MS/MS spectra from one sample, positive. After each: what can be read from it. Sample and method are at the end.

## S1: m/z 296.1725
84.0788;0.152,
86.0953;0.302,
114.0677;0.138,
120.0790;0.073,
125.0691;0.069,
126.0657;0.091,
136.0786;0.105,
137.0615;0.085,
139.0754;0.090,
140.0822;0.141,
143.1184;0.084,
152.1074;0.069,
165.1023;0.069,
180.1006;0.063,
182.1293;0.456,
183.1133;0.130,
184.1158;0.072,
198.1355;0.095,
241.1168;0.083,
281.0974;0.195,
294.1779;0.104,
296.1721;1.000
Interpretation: Low-mass fragments fit 152.1074 C9H14NO+, 143.1184 C7H15N2O+, 126.0657 C5H8N3O+, 86.0953 C5H12N+. Often a marker: 86.0953 (leucine or isoleucine immonium); isomers are possible. tR 2.4 min.

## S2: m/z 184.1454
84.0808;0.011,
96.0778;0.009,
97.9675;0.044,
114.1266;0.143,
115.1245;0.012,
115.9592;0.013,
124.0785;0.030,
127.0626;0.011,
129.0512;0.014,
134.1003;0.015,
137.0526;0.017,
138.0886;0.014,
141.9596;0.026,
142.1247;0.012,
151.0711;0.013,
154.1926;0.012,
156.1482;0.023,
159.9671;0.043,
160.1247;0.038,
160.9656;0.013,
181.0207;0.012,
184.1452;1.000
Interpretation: Best ion formula, uncertain: C9H18N3O+. This spectrum alone may not be enough to confirm it. tR 2.5 min.

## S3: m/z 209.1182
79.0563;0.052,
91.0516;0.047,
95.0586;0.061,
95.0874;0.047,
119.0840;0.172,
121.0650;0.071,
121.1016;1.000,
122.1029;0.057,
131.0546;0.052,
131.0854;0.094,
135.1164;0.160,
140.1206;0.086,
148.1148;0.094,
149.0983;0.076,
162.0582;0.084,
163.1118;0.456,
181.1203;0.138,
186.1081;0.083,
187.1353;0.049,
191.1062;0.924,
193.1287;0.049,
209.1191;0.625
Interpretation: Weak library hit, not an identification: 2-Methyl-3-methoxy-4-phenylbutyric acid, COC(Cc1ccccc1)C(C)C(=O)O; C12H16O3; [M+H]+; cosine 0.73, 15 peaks. Formula candidates: C12H17O3+, score 0.96. If right, neutral C12H16O3, [M+H]+. Under C12H17O3+: fragment formulas: 191.1062 C12H15O2+, 163.1118 C11H15O+, 135.1164 C10H15+, 131.0854 C10H11+, 121.1016 C9H13+, 121.0650 C8H9O+. Mass differences fit H2O to 191.1062, CH2O2 to 163.1118, C2H2O3 to 135.1164. tR 2.7 min.

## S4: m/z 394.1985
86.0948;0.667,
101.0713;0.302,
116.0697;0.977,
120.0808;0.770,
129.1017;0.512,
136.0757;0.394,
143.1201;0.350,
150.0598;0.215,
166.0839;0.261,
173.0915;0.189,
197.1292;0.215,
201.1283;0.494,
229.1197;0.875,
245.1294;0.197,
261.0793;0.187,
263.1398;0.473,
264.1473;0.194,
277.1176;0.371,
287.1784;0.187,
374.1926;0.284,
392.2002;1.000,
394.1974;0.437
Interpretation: Likely formula C19H27N3O6 ([M+H]+, ion C19H28N3O6+). This scan alone may not settle the call. (p = 0.74). tR 2.6 min.
Possible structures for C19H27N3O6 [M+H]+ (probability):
- Asp-Leu-Phe, CC(C)CC(NC(=O)C(N)CC(=O)O)C(=O)NC(Cc1ccccc1)C(=O)O 11%
- Leu-Asp-Phe, CC(C)CC(N)C(=O)NC(CC(=O)O)C(=O)NC(Cc1ccccc1)C(=O)O 4%
- Asp-Ile-Phe, CCC(C)C(NC(=O)C(N)CC(=O)O)C(=O)NC(Cc1ccccc1)C(=O)O 4%
- Leu-Phe-Asp, CC(C)CC(N)C(=O)NC(Cc1ccccc1)C(=O)NC(CC(=O)O)C(=O)O 3%
- other 78%
Annotated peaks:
- 101.0713 C4H9N2O+
- 116.0697 C5H10NO2+
- 120.0808 C8H10N+
- 129.1017 C6H13N2O+
- 136.0757 C8H10NO+
- 173.0915 C7H13N2O3+
- 197.1292 C10H17N2O2+ (loss of C9H11NO4)
- 201.1283 C14H17O+ (loss of C5H11N3O5)
- 229.1197 C10H17N2O4+ (loss of C9H11NO2)
- 245.1294 C14H17N2O2+ (loss of C5H11NO4)
- 261.0793 C17H11NO2+•
- 263.1398 C14H19N2O3+ (loss of C5H9NO3)
- 264.1473 C14H20N2O3+•
- 277.1176 C14H17N2O4+ (loss of C5H11NO2)
- 394.1974 C19H28N3O6+ precursor

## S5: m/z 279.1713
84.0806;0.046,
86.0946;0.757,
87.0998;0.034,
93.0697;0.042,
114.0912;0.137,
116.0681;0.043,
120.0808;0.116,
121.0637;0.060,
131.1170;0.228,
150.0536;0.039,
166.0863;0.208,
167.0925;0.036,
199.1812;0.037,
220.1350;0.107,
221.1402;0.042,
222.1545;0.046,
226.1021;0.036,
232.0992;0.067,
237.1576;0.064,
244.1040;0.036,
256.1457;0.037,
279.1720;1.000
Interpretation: Likely formula C15H22N2O3 ([M+H]+, ion C15H23N2O3+). tR 2.6 min.

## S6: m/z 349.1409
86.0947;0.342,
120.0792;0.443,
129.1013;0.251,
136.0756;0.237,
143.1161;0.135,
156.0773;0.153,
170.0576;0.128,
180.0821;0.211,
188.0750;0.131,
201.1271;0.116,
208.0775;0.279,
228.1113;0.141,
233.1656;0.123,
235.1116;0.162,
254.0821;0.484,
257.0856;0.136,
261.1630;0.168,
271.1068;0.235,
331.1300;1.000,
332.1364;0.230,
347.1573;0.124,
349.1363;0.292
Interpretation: Best ion formula, uncertain: C17H21N2O6+. This scan alone may not settle the call. (p = 0.79). tR 2.4 min.
Annotated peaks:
- 129.1013 C6H13N2O+
- 136.0756 C8H10NO+
- 170.0576 C8H10O4+•
- 180.0821 C13H10N+ (loss of C4H11NO6)
- 201.1271 C14H17O+ (loss of C3H4N2O5)
- 228.1113 C10H16N2O4+•
- 233.1656 C14H21N2O+ (loss of C3O5)
- 254.0821 C15H12NO3+ (loss of C2H9NO3)
- 271.1068 C15H15N2O3+ (loss of C2H6O3)
- 331.1300 C17H19N2O5+ (loss of H2O)
- 332.1364 C17H20N2O5+•
- 349.1363 C17H21N2O6+ precursor

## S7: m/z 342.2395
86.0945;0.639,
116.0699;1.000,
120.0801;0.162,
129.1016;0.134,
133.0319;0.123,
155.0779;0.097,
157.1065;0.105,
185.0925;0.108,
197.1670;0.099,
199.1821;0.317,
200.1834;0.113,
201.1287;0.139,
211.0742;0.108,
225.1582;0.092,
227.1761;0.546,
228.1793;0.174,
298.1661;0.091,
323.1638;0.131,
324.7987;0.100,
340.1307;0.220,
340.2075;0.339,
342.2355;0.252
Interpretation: Likely formula C17H31N3O4 ([M+H]+, ion C17H32N3O4+). tR 2.4 min.

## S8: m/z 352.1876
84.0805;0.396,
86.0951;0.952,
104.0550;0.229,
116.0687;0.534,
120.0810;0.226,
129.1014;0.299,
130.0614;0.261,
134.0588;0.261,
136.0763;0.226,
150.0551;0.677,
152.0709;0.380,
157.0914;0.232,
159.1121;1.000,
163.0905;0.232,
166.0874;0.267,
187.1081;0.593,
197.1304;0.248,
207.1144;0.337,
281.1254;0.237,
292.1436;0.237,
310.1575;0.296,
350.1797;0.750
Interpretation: Likely formula C17H25N3O5 ([M+H]+, ion C17H26N3O5+). This scan alone may not settle the call. (p = 0.75). tR 2.5 min.
Annotated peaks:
- 84.0805 C5H10N+
- 120.0810 C8H10N+
- 129.1014 C6H13N2O+
- 130.0614 C4H8N3O2+
- 136.0763 C8H10NO+
- 150.0551 C8H8NO2+
- 152.0709 C8H10NO2+
- 159.1121 C7H15N2O2+ (loss of C10H11NO3)
- 166.0874 C9H12NO2+ (loss of C8H14N2O3)
- 187.1081 C8H15N2O3+ (loss of C9H11NO2)
- 281.1254 C14H19NO5+•
- 292.1436 C15H20N2O4+•

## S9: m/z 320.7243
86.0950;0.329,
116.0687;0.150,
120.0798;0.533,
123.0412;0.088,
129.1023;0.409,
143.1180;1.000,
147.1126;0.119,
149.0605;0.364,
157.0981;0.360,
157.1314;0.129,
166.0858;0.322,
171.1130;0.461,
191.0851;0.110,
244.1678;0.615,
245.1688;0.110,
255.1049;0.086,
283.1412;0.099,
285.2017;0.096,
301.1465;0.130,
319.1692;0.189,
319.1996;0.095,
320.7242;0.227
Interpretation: Unknown. tR 2.5 min.

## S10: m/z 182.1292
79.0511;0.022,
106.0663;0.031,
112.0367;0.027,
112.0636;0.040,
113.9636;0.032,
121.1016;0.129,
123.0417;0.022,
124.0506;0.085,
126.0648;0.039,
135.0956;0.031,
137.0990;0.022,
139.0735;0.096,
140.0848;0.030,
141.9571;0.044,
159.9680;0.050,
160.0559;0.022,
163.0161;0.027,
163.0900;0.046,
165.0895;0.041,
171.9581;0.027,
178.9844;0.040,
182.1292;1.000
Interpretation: Best ion formula, uncertain: C9H16N3O+. Possibly formed in the source. tR 2.6 min.

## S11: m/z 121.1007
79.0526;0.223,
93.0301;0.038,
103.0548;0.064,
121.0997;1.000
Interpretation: Composition C9H13+; not identified further. This scan alone may not settle the call. tR 2.7 min.

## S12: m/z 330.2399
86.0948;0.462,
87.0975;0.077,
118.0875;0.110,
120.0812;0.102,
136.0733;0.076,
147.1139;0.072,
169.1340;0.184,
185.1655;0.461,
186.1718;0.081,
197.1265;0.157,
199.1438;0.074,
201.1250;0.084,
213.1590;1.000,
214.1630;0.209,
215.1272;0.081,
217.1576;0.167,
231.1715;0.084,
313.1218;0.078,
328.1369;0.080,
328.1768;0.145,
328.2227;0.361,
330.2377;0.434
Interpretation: [M+H]+ of C16H31N3O4; a weak lead is Ile-Val-Val, CCC(C)C(N)C(=O)NC(C(=O)NC(C(=O)O)C(C)C)C(C)C or something close to it. (p = 0.50). tR 2.4 min.
Possible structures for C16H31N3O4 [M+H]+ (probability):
- Ile-Val-Val, CCC(C)C(N)C(=O)NC(C(=O)NC(C(=O)O)C(C)C)C(C)C 8%
- Leu-Val-Val, CC(C)CC(N)C(=O)NC(C(=O)NC(C(=O)O)C(C)C)C(C)C 6%
- other 86%
Annotated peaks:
- 120.0812 C8H10N+
- 147.1139 C6H15N2O2+ (loss of C10H17NO2)
- 169.1340 C9H17N2O+ (loss of C7H15NO3)
- 185.1655 C10H21N2O+ (loss of C6H11NO3)
- 199.1438 C10H19N2O2+ (loss of C6H13NO2)
- 213.1590 C11H21N2O2+ (loss of C5H11NO2)
- 215.1272 C11H19O4+ (loss of C5H13N3)
- 231.1715 C11H23N2O3+ (loss of C5H9NO)
- 330.2377 C16H32N3O4+ precursor

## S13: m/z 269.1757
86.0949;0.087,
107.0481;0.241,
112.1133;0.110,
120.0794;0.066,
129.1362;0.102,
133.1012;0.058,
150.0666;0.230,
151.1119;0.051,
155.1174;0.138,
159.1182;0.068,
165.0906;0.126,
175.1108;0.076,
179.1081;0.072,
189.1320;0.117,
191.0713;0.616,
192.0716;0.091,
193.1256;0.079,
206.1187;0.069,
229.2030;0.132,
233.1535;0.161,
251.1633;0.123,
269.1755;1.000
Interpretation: Mass differences fit H2O to 251.1633, 2 H2O to 233.1535. Low-mass fragments fit 133.1012 C10H13+. tR 2.4 min.

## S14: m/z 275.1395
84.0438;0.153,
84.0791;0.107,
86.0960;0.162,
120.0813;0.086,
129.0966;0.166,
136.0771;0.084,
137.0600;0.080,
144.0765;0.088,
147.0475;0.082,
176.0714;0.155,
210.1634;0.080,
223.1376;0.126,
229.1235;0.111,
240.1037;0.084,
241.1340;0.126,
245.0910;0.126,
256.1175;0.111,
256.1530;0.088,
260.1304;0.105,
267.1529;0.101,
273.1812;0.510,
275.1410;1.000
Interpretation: Best ion formula, uncertain: C15H19N2O3+. This scan alone may not settle the call. tR 2.4 min.

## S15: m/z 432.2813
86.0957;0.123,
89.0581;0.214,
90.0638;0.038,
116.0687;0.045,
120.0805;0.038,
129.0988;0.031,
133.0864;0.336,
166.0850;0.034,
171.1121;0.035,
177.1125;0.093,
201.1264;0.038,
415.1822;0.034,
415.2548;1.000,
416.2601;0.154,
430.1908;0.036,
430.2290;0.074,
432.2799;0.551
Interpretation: Likely Nonaethylene glycol, OCCOCCOCCOCCOCCOCCOCCOCCOCCO (C18H38O10, [M+NH4]+). Class: Organooxygen compounds. (p = 0.82). tR 2.6 min.
Possible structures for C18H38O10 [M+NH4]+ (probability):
- Nonaethylene glycol, OCCOCCOCCOCCOCCOCCOCCOCCOCCO 82%
- other 18%
Annotated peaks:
- 133.0864 C6H13O3+ from *CCOCCOCCO
- 177.1125 C8H17O4+ from *CCOCCOCCOCCO
- 415.2548 C18H39O10+ (loss of NH3)
- 432.2799 C18H42NO10+ precursor

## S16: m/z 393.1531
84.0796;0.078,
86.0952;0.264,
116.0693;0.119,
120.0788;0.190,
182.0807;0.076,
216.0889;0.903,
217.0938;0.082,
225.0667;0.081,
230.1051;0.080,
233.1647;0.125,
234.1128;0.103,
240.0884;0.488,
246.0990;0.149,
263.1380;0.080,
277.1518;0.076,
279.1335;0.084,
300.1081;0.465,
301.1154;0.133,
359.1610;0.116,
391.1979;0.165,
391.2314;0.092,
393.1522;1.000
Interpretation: Best ion formula, uncertain: C16H21N6O6+. This scan alone may not settle the call. (p = 0.68). tR 2.4 min.
Possible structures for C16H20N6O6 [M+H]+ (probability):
- COC(=O)NC(C(=O)OC)C(O)Cc1c(C)nc2n(C)c3nc[nH]c3c(=O)n12 24%
- other 76%
Annotated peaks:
- 182.0807 C9H12NO3+
- 216.0889 C10H10N5O+ (loss of C6H11NO5)
- 225.0667 C13H9N2O2+ (loss of C3H12N4O4)
- 233.1647 C14H21N2O+ (loss of C2N4O5)
- 234.1128 C13H16NO3+ (loss of C3H5N5O3)
- 246.0990 C11H12N5O2+ (loss of C5H9NO4)
- 263.1380 C14H19N2O3+ (loss of C2H2N4O3)
- 300.1081 C14H14N5O3+ (loss of C2H7NO3)
- 301.1154 C11H17N4O6+ (loss of C5H4N2)
- 393.1522 C16H21N6O6+ precursor

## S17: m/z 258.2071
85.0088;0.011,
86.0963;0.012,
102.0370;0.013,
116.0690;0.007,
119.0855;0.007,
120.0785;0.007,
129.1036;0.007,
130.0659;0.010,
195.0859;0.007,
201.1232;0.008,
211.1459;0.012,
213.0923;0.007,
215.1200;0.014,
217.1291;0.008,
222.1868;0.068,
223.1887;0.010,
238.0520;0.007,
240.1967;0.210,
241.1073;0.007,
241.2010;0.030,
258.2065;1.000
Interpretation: Likely formula C14H27NO3 ([M+H]+, ion C14H28NO3+). (p = 0.82). tR 2.6 min.
Annotated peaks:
- 86.0963 C5H12N+ (loss of C9H16O3)
- 222.1868 C14H24NO+ (loss of 2 H2O)
- 240.1967 C14H26NO2+ (loss of H2O)
- 258.2065 C14H28NO3+ precursor

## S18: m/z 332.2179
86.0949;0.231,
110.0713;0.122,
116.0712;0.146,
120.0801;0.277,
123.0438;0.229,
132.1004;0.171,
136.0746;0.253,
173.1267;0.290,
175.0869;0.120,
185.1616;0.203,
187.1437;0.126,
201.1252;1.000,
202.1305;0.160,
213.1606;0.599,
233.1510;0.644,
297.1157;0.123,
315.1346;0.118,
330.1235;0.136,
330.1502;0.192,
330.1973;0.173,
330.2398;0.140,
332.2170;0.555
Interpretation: Likely formula C15H29N3O5 ([M+H]+, ion C15H30N3O5+). This scan alone may not settle the call. (p = 0.84). tR 2.4 min.
Annotated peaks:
- 110.0713 C5H8N3+
- 116.0712 C5H10NO2+
- 120.0801 C8H10N+
- 123.0438 C7H7O2+
- 136.0746 C8H10NO+ (loss of C7H20N2O4)
- 175.0869 C10H11N2O+ (loss of C5H19NO4)
- 187.1437 C9H19N2O2+ (loss of C6H11NO3)
- 201.1252 C12H15N3+•
- 213.1606 C11H21N2O2+ (loss of C4H9NO3)
- 233.1510 C10H21N2O4+ (loss of C5H9NO)
- 332.2170 C15H30N3O5+ precursor

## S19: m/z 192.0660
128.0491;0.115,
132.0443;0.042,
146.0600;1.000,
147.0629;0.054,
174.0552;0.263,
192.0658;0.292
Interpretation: Likely (2-oxo-2,3-dihydro-1H-indol-3-yl)acetic acid, O=C(O)CC1C(O)=Nc2ccccc21 (C10H9NO3, [M+H]+). Class: Indoles and derivatives. (p = 0.78). tR 2.4 min.
Possible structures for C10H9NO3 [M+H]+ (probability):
- (2-oxo-2,3-dihydro-1H-indol-3-yl)acetic acid, O=C(O)CC1C(O)=Nc2ccccc21 78%
- 4-hydroxy-1,2-dihydroquinoline-2-carboxylic acid, O=C(O)C1C=C(O)c2ccccc2N1 3%
- other 19%
Annotated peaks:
- 128.0491 C9H6N+ (loss of CH2O2 + H2O)
- 132.0443 C8H6NO+ from *C1C(O)=Nc2ccccc21
- 146.0600 C9H8NO+ (loss of CH2O2)
- 174.0552 C10H8NO2+ (loss of H2O)
- 192.0658 C10H10NO3+ precursor

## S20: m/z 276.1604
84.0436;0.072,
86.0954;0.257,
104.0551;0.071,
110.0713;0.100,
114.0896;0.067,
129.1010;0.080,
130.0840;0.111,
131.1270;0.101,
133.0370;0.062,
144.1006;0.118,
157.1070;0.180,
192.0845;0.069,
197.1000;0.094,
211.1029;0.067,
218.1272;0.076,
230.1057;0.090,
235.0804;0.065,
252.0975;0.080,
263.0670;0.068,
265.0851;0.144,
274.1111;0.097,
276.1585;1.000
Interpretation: Best ion formula, uncertain: C16H22NO3+. tR 2.6 min.

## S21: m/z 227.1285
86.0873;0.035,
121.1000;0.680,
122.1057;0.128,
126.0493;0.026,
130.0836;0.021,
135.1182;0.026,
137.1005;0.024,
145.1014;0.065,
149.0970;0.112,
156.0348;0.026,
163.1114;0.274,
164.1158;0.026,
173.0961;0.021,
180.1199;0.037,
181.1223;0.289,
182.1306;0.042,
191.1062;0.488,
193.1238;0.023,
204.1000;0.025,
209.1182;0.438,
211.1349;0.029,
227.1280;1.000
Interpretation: Likely formula C12H18O4 ([M+H]+, ion C12H19O4+). (p = 0.90). tR 2.6 min.
Possible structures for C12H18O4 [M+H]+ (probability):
- O=C(O)CC1CCC2C(CC(=O)O)CCC12 12%
- 2-[3-(carboxymethyl)-2-bicyclo[2.2.2]octanyl]acetic acid, O=C(O)CC1C2CCC(CC2)C1CC(=O)O 6%
- other 82%
Annotated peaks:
- 145.1014 C11H13+ (loss of CH6O4)
- 149.0970 C10H13O+ (loss of C2H6O3)
- 163.1114 C11H15O+ (loss of CH2O2 + H2O)
- 181.1223 C11H17O2+ (loss of CH2O2)
- 191.1062 C12H15O2+ (loss of 2 H2O)
- 209.1182 C12H17O3+ (loss of H2O)
- 227.1280 C12H19O4+ precursor

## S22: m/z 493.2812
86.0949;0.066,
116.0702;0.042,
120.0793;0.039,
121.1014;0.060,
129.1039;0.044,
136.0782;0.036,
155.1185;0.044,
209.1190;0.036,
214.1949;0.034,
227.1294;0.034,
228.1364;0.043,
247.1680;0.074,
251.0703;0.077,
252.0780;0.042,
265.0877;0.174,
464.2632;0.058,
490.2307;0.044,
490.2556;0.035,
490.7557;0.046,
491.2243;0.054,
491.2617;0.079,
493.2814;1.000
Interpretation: Low-mass fragments fit 155.1185 C8H15N2O+, 121.1014 C9H13+, 116.0702 C5H10NO2+. tR 2.6 min.

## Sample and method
Sample origin: Mus musculus
Instrument: maXis
Study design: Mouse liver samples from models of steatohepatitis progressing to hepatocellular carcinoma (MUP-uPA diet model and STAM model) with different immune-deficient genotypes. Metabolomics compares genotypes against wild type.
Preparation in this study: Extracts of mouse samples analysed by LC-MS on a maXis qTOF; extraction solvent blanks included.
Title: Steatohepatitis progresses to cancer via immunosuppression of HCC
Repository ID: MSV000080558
